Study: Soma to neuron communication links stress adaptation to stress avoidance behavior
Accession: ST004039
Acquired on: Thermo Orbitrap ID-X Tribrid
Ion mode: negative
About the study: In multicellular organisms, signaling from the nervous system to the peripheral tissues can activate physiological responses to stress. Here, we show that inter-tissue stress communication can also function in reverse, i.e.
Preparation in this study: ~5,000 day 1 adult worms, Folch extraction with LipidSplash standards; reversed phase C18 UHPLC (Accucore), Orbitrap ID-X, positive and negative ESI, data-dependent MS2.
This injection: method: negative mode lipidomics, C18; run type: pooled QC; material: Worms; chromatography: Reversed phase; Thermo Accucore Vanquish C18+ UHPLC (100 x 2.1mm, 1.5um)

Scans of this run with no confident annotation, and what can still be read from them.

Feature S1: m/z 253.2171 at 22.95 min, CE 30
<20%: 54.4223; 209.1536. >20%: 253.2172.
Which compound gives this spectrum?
Composition C16H29O2-; not identified further. This scan alone may not settle the call.

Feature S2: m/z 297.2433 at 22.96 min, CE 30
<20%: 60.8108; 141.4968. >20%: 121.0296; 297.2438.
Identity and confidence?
Composition C18H33O3-; not identified further. This scan alone may not settle the call. The spectrum may be mixed.

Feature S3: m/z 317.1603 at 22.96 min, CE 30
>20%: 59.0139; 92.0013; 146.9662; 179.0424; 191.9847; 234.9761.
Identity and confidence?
Ion formula probably C15H25O7-. This scan alone may not settle the call. Some main peaks are unassigned, so the spectrum may be mixed. The spectrum may be mixed.
